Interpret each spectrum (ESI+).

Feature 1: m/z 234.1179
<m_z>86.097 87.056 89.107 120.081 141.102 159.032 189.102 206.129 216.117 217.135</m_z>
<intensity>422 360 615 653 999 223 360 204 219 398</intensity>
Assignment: By mass alone: 87.056 C3H7N2O+, 86.097 C5H12N+. Often a marker: 86.097 (leucine or isoleucine immonium); isomers are possible. No formula scored well. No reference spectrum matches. RT 1.9 min.

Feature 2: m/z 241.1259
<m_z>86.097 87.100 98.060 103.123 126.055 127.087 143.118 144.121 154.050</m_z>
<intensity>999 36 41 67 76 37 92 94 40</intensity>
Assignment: By mass alone: 143.118 C7H15N2O+, 103.123 C5H15N2+, 86.097 C5H12N+. Often a marker: 86.097 (leucine or isoleucine immonium); isomers are possible. No formula scored well. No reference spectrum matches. RT 2.0 min.

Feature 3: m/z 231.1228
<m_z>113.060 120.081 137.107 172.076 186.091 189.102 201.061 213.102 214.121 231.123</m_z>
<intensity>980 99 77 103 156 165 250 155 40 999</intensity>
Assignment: By mass alone: 137.107 C8H13N2+, 120.081 C8H10N+, 113.060 C6H9O2+. No formula scored well. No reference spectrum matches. RT 2.1 min.

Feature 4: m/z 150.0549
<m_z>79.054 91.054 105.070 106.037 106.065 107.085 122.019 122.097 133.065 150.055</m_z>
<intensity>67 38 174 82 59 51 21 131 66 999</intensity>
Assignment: Ion C8H8NO2+, likely [M+H]+ of C8H7NO2; structure open. RT 2.8 min.

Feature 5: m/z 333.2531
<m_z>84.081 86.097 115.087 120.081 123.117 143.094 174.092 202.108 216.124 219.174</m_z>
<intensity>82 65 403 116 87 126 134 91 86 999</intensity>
<ion>"C5H10N+" "C5H12N+" "C5H11N2O+" "C8H10N+" "C9H15+" "" "C11H12NO+" "" "" "C15H23O+"</ion>
Assignment: Ion C20H33N2O2+, likely [M+H]+ of C20H32N2O2; structure open. RT 3.2 min.

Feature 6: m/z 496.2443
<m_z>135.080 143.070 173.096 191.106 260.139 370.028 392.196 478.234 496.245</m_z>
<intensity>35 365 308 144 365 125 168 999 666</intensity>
<ion>"" "C7H11O3+" "C12H13O+" "C12H15O2+" "C14H18N3O2+" "" "C23H26N3O3+" "C27H32N3O5+ loss of H2O" "C27H34N3O6+ (precursor)"</ion>
Assignment: Best ion formula, uncertain: C27H34N3O6+. RT 4.0 min.

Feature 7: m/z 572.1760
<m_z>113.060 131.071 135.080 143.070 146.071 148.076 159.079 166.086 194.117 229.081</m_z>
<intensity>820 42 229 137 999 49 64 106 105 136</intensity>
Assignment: By mass alone: 146.071 C8H8N3+, 143.070 C7H11O3+, 135.080 C9H11O+, 113.060 C6H9O2+. No formula scored well. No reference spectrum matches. RT 4.0 min.

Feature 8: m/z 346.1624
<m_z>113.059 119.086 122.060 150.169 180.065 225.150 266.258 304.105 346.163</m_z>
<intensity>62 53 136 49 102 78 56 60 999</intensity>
<ion>"C6H9O2+" "C9H11+" "C7H8NO+" "" "C9H10NO3+" "C13H21O3+" "" "" "C19H24NO5+ (precursor)"</ion>
Assignment: Best ion formula, uncertain: C19H24NO5+. This scan alone may not settle the call. RT 4.1 min.

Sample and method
Source: Homo sapiens
Acquired on: Q Exactive
Extract: methanol-water (1:1)
Clinical group: no disease reported
Method: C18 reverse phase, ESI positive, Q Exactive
Material: tooth powder
Project: phase2 1000 teeth
